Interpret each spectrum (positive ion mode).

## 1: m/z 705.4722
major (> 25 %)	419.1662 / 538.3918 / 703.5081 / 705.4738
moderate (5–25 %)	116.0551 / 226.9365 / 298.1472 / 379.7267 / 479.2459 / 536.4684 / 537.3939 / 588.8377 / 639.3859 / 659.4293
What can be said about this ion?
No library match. No formula scored well. Losses from the precursor: C2H6O to 659.4293. It comes off at 7.4 min.

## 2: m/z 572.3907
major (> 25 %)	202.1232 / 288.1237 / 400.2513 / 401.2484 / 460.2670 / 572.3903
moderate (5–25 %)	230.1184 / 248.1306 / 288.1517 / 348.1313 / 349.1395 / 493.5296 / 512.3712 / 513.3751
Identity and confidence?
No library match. No formula scored well. Losses from the precursor: C2H4O2 to 512.3712. It comes off at 8.2 min.

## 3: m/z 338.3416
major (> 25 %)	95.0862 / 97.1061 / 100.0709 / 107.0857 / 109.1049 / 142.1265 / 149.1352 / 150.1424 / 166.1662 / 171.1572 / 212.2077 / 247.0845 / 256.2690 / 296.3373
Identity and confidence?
Ion formula probably C22H44NO+. Much of the strong signal is not assigned to this ion. It comes off at 8.2 min.

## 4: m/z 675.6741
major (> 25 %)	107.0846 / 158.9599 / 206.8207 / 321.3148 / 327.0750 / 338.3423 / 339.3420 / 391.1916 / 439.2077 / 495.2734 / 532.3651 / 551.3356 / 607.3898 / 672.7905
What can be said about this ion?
Ion formula probably C44H87N2O2+. A better scan would help confirm this. Much of the strong signal is not assigned to this ion. It comes off at 8.3 min.

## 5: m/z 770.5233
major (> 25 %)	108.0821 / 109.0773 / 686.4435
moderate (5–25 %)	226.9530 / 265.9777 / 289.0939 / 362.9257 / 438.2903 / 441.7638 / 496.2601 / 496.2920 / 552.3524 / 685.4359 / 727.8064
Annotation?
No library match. No formula scored well. Low-mass fragments fit 109.0773 C6H9N2+, 108.0821 C7H10N+. It comes off at 8.4 min.

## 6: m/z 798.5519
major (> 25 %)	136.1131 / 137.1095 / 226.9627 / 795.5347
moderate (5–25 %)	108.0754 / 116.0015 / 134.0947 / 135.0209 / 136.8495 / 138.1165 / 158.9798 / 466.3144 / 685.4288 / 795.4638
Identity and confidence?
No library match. No formula scored well. Low-mass fragments fit 137.1095 C8H13N2+, 136.1131 C9H14N+. It comes off at 8.5 min.

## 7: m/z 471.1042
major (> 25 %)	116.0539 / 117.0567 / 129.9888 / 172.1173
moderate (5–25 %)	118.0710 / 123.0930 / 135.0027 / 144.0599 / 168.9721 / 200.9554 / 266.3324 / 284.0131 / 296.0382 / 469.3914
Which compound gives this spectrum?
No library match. Ranked ion formulas (unconfirmed): C19H23N2O10S+, score 0.10. Low-mass fragments fit 123.0930 C7H11N2+. It comes off at 8.9 min.

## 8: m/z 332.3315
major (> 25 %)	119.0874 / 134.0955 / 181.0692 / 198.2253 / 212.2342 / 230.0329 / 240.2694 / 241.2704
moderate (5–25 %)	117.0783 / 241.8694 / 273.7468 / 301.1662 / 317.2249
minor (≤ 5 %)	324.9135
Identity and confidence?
Likely Benzyl-dimethyl-tetradecylammonium, CCCCCCCCCCCCCC[N+](C)(C)Cc1ccccc1 or a close isomer (C23H42N, [M]+). It comes off at 9.0 min.

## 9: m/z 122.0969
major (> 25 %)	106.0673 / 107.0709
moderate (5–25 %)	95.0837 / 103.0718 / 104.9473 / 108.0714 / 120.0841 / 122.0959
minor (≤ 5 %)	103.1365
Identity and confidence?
The ion is C8H12N+. A better scan would help confirm this. It comes off at 9.1 min.

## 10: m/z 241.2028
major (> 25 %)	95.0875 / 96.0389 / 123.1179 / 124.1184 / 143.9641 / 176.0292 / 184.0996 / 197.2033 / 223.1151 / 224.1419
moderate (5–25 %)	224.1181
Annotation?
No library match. No formula scored well. Low-mass fragments fit 95.0875 C7H11+. It comes off at 9.3 min.

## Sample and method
Instrument: maXis
Preparation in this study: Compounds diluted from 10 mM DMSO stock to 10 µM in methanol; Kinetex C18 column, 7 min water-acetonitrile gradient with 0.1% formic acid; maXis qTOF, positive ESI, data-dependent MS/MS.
Run type: standard
Material: natural product library compound MLS001141329
Method: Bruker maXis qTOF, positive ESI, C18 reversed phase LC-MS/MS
Dataset: NIH Natural Products Library
Accession: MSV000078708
